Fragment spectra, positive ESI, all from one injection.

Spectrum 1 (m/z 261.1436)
big peaks, over 30%: 165.0537 [C9H9O3+ loss of C2H12N2O2]; 84.0442 [C4H6NO+ loss of C7H15NO4]; 86.0961 [C5H12N+ loss of C6H9NO5]; 132.1013 [C6H14NO2+ loss of C5H7NO3]; 137.0586 [C8H9O2+ loss of C3H12N2O3]
mid-size peaks, 5 to 30%: 197.1289 [C10H17N2O2+ loss of CH2O2 + H2O]; 102.0550 [C4H8NO2+ loss of C7H13NO3]; 123.0414; 141.0653 [C6H9N2O2+ loss of C5H12O3]; 119.0480 [C8H7O+ loss of C3H14N2O4]; 84.0795 [C5H10N+ loss of C6H11NO5]; 164.0675; 147.0764 [C5H11N2O3+ loss of C6H10O2]; 109.0642 [C7H9O+ loss of C4H12N2O4]; 129.0652 [C5H9N2O2+ loss of C6H12O3]; 175.1181; 165.0921 [C10H13O2+ loss of CH8N2O3]; 130.0519; 163.0017; 213.1237 [C10H17N2O3+ loss of CH4O2]
small peaks, up to 5%: 112.0871; 136.0746 [C8H10NO+ loss of C3H11NO4]
Annotation: Ion formula probably C11H21N2O5+. Likely class: Carboxylic acids and derivatives. Estimated probability 0.66. Eluted at 0.9 min.
Ranked candidates for C11H20N2O5 [M+H]+: Glu-Leu, CC(C)CC(NC(=O)C(N)CCC(=O)O)C(=O)O 0.10; gamma-Glu-Ile, CCC(C)C(NC(=O)CCC(N)C(=O)O)C(=O)O 0.06; 2-[[(4S)-4-amino-4-carboxybutanoyl]amino]hexanoic acid, CCCCC(NC(=O)CCC(N)C(=O)O)C(=O)O 0.03; something else 0.81

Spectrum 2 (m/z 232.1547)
big peaks, over 30%: 107.0490 [C7H7O+ loss of C4H15NO3]; 85.0283 [C4H5O2+ loss of C7H17NO2]
mid-size peaks, 5 to 30%: 86.0950 [C5H12N+ loss of C6H10O4]; 108.0512; 136.0383; 109.0638 [C7H9O+ loss of C4H13NO3]; 84.0820 [C5H10N+ loss of C6H12O4]; 72.0792; 173.0795 [C8H13O4+ loss of C3H9N]; 137.0589 [C8H9O2+ loss of C3H13NO2]; 197.1273; 98.0969 [C6H12N+ loss of C5H10O4]; 89.0389 [C7H5+ loss of C4H17NO4]; 95.0492 [C6H7O+ loss of C5H15NO3]; 119.0384; 91.0563; 127.0766 [C7H11O2+ loss of C4H11NO2]
Annotation: Ion formula probably C11H22NO4+. Estimated probability 0.89. Eluted at 1.0 min.

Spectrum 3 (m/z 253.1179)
big peaks, over 30%: 120.0803 [C8H10N+ loss of C4H7NO4]
mid-size peaks, 5 to 30%: 166.0857 [C9H12NO2+ loss of C3H5NO2]; 121.0831; 107.0500 [C7H7O+ loss of C5H10N2O3]; 148.1139; 251.1330; 176.1050; 149.0656; 162.0559 [C9H8NO2+ loss of C3H9NO2]; 103.0523; 84.0830; 131.0501 [C9H7O+ loss of C3H10N2O3]; 137.0921 [C4H13N2O3+ loss of C8H4O]; 110.0684
small peaks, up to 5%: 205.1296; 195.1016 [C11H15O3+ loss of CH2N2O]; 112.0873; 135.0760 [C4H11N2O3+ loss of C8H6O]; 144.0818 [C10H10N+ loss of C2H7NO4]; 119.0487; 123.0771
Annotation: Tentatively Ser-phe, NC(CO)C(=O)NC(Cc1ccccc1)C(=O)O or a related isomer (C12H16N2O4, [M+H]+). Likely class: Carboxylic acids and derivatives. Estimated probability 0.65. Eluted at 1.1 min.
Ranked candidates for C12H16N2O4 [M+H]+: Ser-phe, NC(CO)C(=O)NC(Cc1ccccc1)C(=O)O 0.38; H-Phe-Ser-OH, NC(Cc1ccccc1)C(=O)NC(CO)C(=O)O 0.03; something else 0.59

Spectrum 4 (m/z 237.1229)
big peaks, over 30%: 120.0799 [C8H10N+ loss of C4H7NO3]
mid-size peaks, 5 to 30%: 149.0596 [C9H9O2+ loss of C3H8N2O]; 121.0651 [C8H9O+ loss of C4H8N2O2]; 166.0869 [C9H12NO2+ loss of C3H5NO]; 107.0488 [C7H7O+ loss of C5H10N2O2]; 220.1319; 123.0816 [C8H11O+ loss of C4H6N2O2]; 172.0630; 103.0523; 72.0804 [C4H10N+ loss of C8H7NO3]; 105.0695 [C8H9+ loss of C4H8N2O3]
small peaks, up to 5%: 93.0707 [C7H9+ loss of C5H8N2O3]; 190.0751; 131.0488 [C9H7O+ loss of C3H10N2O2]; 150.0650; 145.0876; 154.0550; 235.1436; 148.0734; 153.0896; 144.0797; 131.0818
Annotation: Tentatively Ala-phe, CC(N)C(=O)NC(Cc1ccccc1)C(=O)O or a related isomer (C12H16N2O3, [M+H]+). This scan alone may not settle the call. Estimated probability 0.55. Eluted at 1.3 min.
Ranked candidates for C12H16N2O3 [M+H]+: Ala-phe, CC(N)C(=O)NC(Cc1ccccc1)C(=O)O 0.36; beta-Ala-Phe, NCCC(=O)NC(Cc1ccccc1)C(=O)O 0.08; something else 0.56

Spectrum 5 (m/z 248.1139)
big peaks, over 30%: 230.1037 [C11H12N5O+ loss of H2O]; 248.1137 [C11H14N5O2+ (precursor)]; 217.0941; 215.0797; 202.0717 [C9H8N5O+ loss of C2H6O]
mid-size peaks, 5 to 30%: 203.0779; 216.0854; 218.1010; 189.1000; 231.1085; 214.0697; 119.0139; 130.0654 [C9H8N+ loss of C2H6N4O2]; 156.0800; 132.0750; 109.0664; 70.0659 [C4H8N+ loss of C7H6N4O2]; 162.0415 [C6H4N5O+ loss of C5H10O]; 91.0524; 101.0041; 138.0589; 146.0611 [C9H8NO+ loss of C2H6N4O]
Annotation: C11H14N5O2+; most likely C11H13N5O2 as [M+H]+. No structure assigned. Estimated probability 0.75. Eluted at 1.8 min.
Ranked candidates for C11H13N5O2 [M+H]+: CC(CO)c1cn2c3nc[nH]c3c(=O)n(C)c2n1 (in silico) 0.17; something else 0.83

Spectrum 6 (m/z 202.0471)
big peaks, over 30%: 132.0440 [C8H6NO+ loss of CH3NaO2]; 178.0490 [C9H8NO3+ loss of HNa]; 160.0388 [C9H6NO2+ loss of H3NaO]
mid-size peaks, 5 to 30%: 85.0645; 104.0493 [C7H6N+ loss of C2H3NaO3]
small peaks, up to 5%: 95.0852
Annotation: Ion formula probably C9H9NNaO3+. This ion alone may not settle the call. Estimated probability 0.65. Eluted at 1.8 min.

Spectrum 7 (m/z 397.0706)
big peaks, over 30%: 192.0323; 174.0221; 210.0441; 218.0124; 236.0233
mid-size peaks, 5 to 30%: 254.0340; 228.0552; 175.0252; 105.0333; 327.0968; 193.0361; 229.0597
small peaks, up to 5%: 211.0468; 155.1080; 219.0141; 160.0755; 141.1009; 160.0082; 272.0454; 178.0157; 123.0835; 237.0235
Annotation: Formula candidates: C16H17N2O8S+ (score 0.37, explains 97%). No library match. Eluted at 1.9 min.

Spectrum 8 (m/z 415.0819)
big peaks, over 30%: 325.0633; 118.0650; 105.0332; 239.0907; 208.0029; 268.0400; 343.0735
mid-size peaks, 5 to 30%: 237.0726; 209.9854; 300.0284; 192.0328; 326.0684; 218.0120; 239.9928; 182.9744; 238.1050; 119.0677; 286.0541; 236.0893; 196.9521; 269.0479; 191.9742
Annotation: By mass alone: 118.0650 C8H8N+. No confident formula. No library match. Eluted at 1.9 min.

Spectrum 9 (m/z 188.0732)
big peaks, over 30%: 162.0542; 142.0682 [C7H12NS+ loss of CH2O2]; 144.0438; 116.0489 [C8H6N+ loss of H8O2S]; 113.0294
mid-size peaks, 5 to 30%: 188.0736 [C8H14NO2S+ (precursor)]; 86.0062 [C3H4NS+ loss of C5H10O2]; 112.0209 [C5H6NS+ loss of C3H8O2]; 86.9893 [C3H3OS+ loss of C5H11NO]; 89.0386 [C7H5+ loss of CH9NO2S]; 100.0221 [C4H6NS+ loss of C4H8O2]; 58.9960 [C2H3S+ loss of C6H11NO2]; 96.0802 [C6H10N+ loss of C2H4O2S]; 170.0593; 114.0361 [C5H8NS+ loss of C3H6O2]; 143.0700; 145.0473; 127.0409
small peaks, up to 5%: 134.0613 [C8H8NO+ loss of H6OS]; 115.0520; 104.9998; 84.0814
Annotation: C8H14NO2S+; most likely C8H13NO2S as [M+H]+. No structure assigned. Likely class: Carboxylic acids and derivatives. Estimated probability 0.86. Eluted at 2.2 min.
Ranked candidates for C8H13NO2S [M+H]+: 2-butan-2-yl-4,5-dihydro-1,3-thiazole-4-carboxylic acid, CCC(C)C1=NC(C(=O)O)CS1 0.45; CCCCC1=NC(C(=O)O)CS1 (in silico) 0.05; CCC1(C)C=NC(C(=O)O)CS1 (in silico) 0.03; something else 0.47

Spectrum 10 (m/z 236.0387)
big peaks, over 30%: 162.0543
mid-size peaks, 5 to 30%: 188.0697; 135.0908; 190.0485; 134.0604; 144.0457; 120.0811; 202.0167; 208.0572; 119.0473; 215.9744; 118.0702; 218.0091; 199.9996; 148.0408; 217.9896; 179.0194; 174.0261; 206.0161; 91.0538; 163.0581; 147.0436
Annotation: Formula candidates: C11H10NO3S+ (score 0.13, explains 37%). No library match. Eluted at 2.2 min.

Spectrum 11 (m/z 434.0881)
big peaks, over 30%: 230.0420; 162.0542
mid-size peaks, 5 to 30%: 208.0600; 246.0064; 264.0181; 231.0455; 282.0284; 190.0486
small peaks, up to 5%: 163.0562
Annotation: Formula candidates: C15H20N3O10S+ (score 0.33, explains 100%). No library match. Eluted at 2.3 min.

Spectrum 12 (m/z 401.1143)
big peaks, over 30%: 303.1357 [C13H23N2O4S+ loss of H3PO4]; 162.0541 [C9H8NO2+]; 159.0586 [C6H11N2OS+]
mid-size peaks, 5 to 30%: 142.0867 [C7H12NO2+]; 175.0539 [C6H11N2O2S+]; 184.0972 [C9H14NO3+]; 261.1245; 208.0605 [C10H10NO4+ loss of C3H16NO4PS]; 230.0420 [C5H13NO7P+ loss of C8H13NOS]; 102.0558 [C4H8NO2+]; 201.0879; 164.0703 [C9H10NO2+]; 174.0596; 190.0490; 173.0902; 155.0815 [C7H11N2O2+]; 110.0700; 304.1424; 132.0990; 84.0799 [C5H10N+]; 86.0965 [C5H12N+]; 195.0953
Annotation: Tentatively S-acetylphosphopantotheine, CC(=O)SCCNC(=O)CCNC(=O)C(O)C(C)(C)COP(=O)(O)O (C13H25N2O8PS, [M+H]+). Likely class: Carboxylic acids and derivatives. This scan alone may not settle the call. Estimated probability 0.55. Eluted at 2.3 min.
Ranked candidates for C13H25N2O8PS [M+H]+: S-acetylphosphopantotheine, CC(=O)SCCNC(=O)CCNC(=O)C(O)C(C)(C)COP(=O)(O)O 0.55; something else 0.45

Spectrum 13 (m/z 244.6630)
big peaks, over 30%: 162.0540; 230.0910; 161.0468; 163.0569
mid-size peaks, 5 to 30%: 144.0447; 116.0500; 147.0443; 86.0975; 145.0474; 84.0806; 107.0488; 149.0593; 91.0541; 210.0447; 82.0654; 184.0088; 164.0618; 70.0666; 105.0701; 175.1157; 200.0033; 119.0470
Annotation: No confident formula. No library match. Eluted at 2.4 min.

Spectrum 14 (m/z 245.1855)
big peaks, over 30%: 123.1165 [C9H15+ loss of C3H10N2O3]; 86.0963 [C5H12N+ loss of C7H13NO3]
mid-size peaks, 5 to 30%: 163.0570; 162.0554; 95.0865 [C7H11+ loss of C5H14N2O3]; 91.0541 [C7H7+ loss of C5H18N2O3]; 81.0702 [C6H9+ loss of C6H16N2O3]; 109.1005 [C8H13+ loss of C4H12N2O3]; 110.0716; 164.0705; 124.1195; 115.0527 [C9H7+ loss of C3H18N2O3]; 174.0564; 155.1168 [C8H15N2O+ loss of C4H10O2]; 194.0717; 93.0680; 165.0685; 135.0656; 124.0079; 134.0592 [C8H8NO+ loss of C4H17NO2]; 112.1125 [C7H14N+ loss of C5H11NO3]; 133.0522
Annotation: Ion formula probably C12H25N2O3+. Estimated probability 0.66. Eluted at 2.5 min.

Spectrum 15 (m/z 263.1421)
big peaks, over 30%: 123.1166 [C9H15+ loss of C2H8N2O3S]; 81.0711 [C6H9+ loss of C5H14N2O3S]
mid-size peaks, 5 to 30%: 148.0211; 104.0516 [C4H10NS+ loss of C7H13NO3]; 109.1019 [C8H13+ loss of C3H10N2O3S]; 134.0590 [C8H8NO+ loss of C3H15NO2S]; 84.0810 [C5H10N+ loss of C6H13NO3S]; 141.1012 [C7H13N2O+ loss of C4H10O2S]; 169.1320 [C9H17N2O+ loss of C2H6O2S]; 124.1199; 152.0710 [C8H10NO2+ loss of C3H13NOS]; 164.0706; 219.0582; 162.0546; 176.0188; 105.0706 [C8H9+ loss of C3H14N2O3S]; 146.0600; 215.1351; 72.0836; 110.0723; 113.1068 [C6H13N2+ loss of C5H10O3S]; 121.0665
Annotation: Tentatively Met-Leu, CSCCC(N)C(=O)NC(CC(C)C)C(=O)O or a related isomer (C11H22N2O3S, [M+H]+). Likely class: Carboxylic acids and derivatives. This scan alone may not settle the call. Estimated probability 0.55. Eluted at 2.5 min.
Ranked candidates for C11H22N2O3S [M+H]+: methionylisoleucine, CCC(C)C(NC(=O)C(N)CCSC)C(=O)O 0.29; Met-Leu, CSCCC(N)C(=O)NC(CC(C)C)C(=O)O 0.03; something else 0.68

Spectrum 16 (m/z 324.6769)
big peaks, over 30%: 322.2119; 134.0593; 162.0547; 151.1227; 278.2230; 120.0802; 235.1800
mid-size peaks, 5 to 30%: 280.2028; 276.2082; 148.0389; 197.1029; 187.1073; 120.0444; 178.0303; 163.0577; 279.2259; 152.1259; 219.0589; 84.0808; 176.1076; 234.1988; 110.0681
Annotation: By mass alone: 84.0808 C5H10N+. No confident formula. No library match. Eluted at 2.6 min.

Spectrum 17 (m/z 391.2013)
big peaks, over 30%: 196.1442 [C10H18N3O+ loss of C6H13NO4S]; 197.1283 [C10H17N2O2+ loss of C6H14N2O3S]; 150.0576 [C5H12NO2S+]; 214.1544 [C10H20N3O2+ loss of C6H11NO3S]
mid-size peaks, 5 to 30%: 129.0650 [C5H9N2O2+]; 86.0967 [C5H12N+]; 133.0308 [C5H9O2S+]; 169.1329 [C9H17N2O+]; 84.0452 [C4H6NO+]; 141.0652 [C6H9N2O2+]; 224.1387 [C11H18N3O2+ loss of C5H13NO3S]; 104.0532 [C4H10NS+]; 83.0610 [C4H7N2+]; 373.1915 [C16H29N4O4S+ loss of H2O]; 113.0711 [C5H9N2O+]; 152.1064 [C9H14NO+]; 198.1324; 263.1427 [C11H23N2O3S+ loss of C5H8N2O2]
small peaks, up to 5%: 101.0703 [C4H9N2O+]; 242.1516; 129.1021 [C6H13N2O+]; 215.1556
Annotation: Tentatively Gln-Leu-Met, CSCCC(NC(=O)C(CC(C)C)NC(=O)C(N)CCC(N)=O)C(=O)O or a related isomer (C16H30N4O5S, [M+H]+). Likely class: Polypeptides. Estimated probability 0.52. Eluted at 2.7 min.
Ranked candidates for C16H30N4O5S [M+H]+: Gln-Leu-Met, CSCCC(NC(=O)C(CC(C)C)NC(=O)C(N)CCC(N)=O)C(=O)O 0.17; Gln-Ile-Met, CCC(C)C(NC(=O)C(N)CCC(N)=O)C(=O)NC(CCSC)C(=O)O 0.14; something else 0.69

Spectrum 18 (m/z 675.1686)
big peaks, over 30%: 162.0547 [C9H8NO2+]; 338.0872 [C15H16NO8+]
mid-size peaks, 5 to 30%: 339.0902; 163.0577; 159.0284 [C6H7O5+]
small peaks, up to 5%: 113.0233; 340.0920; 131.0335
Annotation: Ion formula probably C30H31N2O16+. Estimated probability 0.67. Eluted at 2.7 min.

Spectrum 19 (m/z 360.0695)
big peaks, over 30%: 184.0362 [C9H7NNaO2+ loss of C6H8O6]
mid-size peaks, 5 to 30%: 162.0558 [C9H8NO2+ loss of C6H7NaO6]; 185.0394; 86.0964; 200.0012; 163.0558; 218.0115; 129.1023
small peaks, up to 5%: 236.0239; 254.0335; 202.0473 [C9H9NNaO3+ loss of C6H6O5]; 183.1109; 85.0282; 110.0703; 84.0819; 120.0802; 144.1023; 144.0430; 201.0028; 237.0267; 156.0996; 116.0712
Annotation: C15H15NNaO8+; most likely C15H15NO8 as [M+Na]+. No structure assigned. This ion alone may not settle the call. Estimated probability 0.81. Eluted at 2.7 min.

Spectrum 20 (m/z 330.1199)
big peaks, over 30%: 132.0439 [C8H6NO+ loss of C7H10N4O3]; 330.1189 [C15H16N5O4+ (precursor)]; 244.1080 [C13H14N3O2+ loss of C2H2N2O2]
mid-size peaks, 5 to 30%: 137.0467 [C5H5N4O+ loss of C10H11NO3]; 105.0575; 133.0487; 216.1122 [C12H14N3O+ loss of C3H2N2O3]; 120.0435 [C7H6NO+]; 86.0965; 84.0808 [C5H10N+]; 120.0800 [C8H10N+]; 313.0930 [C15H13N4O4+ loss of NH3]
small peaks, up to 5%: 110.0710 [C5H8N3+]; 146.0606; 245.1116; 138.0525; 134.0585; 116.0695; 194.0529; 183.0859; 112.0610; 129.1025
Annotation: Ion formula probably C15H16N5O4+. This scan alone may not settle the call. Estimated probability 0.73. Eluted at 2.8 min.

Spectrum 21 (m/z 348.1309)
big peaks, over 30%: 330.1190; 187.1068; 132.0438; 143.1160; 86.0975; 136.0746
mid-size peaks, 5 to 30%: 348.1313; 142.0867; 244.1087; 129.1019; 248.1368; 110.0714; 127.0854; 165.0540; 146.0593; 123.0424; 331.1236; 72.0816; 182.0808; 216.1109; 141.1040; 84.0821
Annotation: Neutral losses: H2O to 330.1190. By mass alone: 86.0975 C5H12N+, 84.0821 C5H10N+, 72.0816 C4H10N+. No confident formula. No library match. Eluted at 2.8 min.

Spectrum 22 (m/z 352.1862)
big peaks, over 30%: 136.0764 [C8H10NO+]; 86.0970 [C5H12N+]; 143.1174 [C7H15N2O+]; 165.0539 [C9H9O3+ loss of C8H17N3O2]
mid-size peaks, 5 to 30%: 120.0808 [C8H10N+]; 248.1385 [C13H18N3O2+ loss of C4H8O3]; 146.0605 [C9H8NO+]; 110.0698 [C5H8N3+]; 84.0821 [C5H10N+]; 123.0436 [C7H7O2+]; 129.1033 [C6H13N2O+]; 130.0848 [C6H12NO2+]; 160.0759 [C10H10NO+ loss of C7H16N2O4]; 130.0495 [C5H8NO3+]; 147.0426; 182.0835; 175.1173; 176.0704 [C10H10NO2+ loss of C7H16N2O3]; 162.0552 [C9H8NO2+ loss of C8H18N2O3]; 99.0086 [C4H3O3+]; 204.1376 [C13H18NO+ loss of C4H8N2O4]; 133.0652 [C9H9O+]
Annotation: C17H26N3O5+; most likely C17H25N3O5 as [M+H]+. No structure assigned. Estimated probability 0.71. Eluted at 2.8 min.
Ranked candidates for C17H25N3O5 [M+H]+: Gly-Leu-Tyr, CC(C)CC(NC(=O)CN)C(=O)NC(Cc1ccc(O)cc1)C(=O)O 0.34; Leu-Gly-Tyr, CC(C)CC(N)C(=O)NCC(=O)NC(Cc1ccc(O)cc1)C(=O)O 0.11; Gly-Ile-Tyr, CCC(C)C(NC(=O)CN)C(=O)NC(Cc1ccc(O)cc1)C(=O)O 0.07; Ile-Gly-Tyr, CCC(C)C(N)C(=O)NCC(=O)NC(Cc1ccc(O)cc1)C(=O)O 0.04; something else 0.44

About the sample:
Sample origin: Mus musculus
MS platform: maXis
Preparation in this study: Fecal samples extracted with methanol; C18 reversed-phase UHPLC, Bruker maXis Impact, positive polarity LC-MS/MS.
Extract: methanol
Method: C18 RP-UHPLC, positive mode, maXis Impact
Material: feces
Title: SEED Mouse Fecal
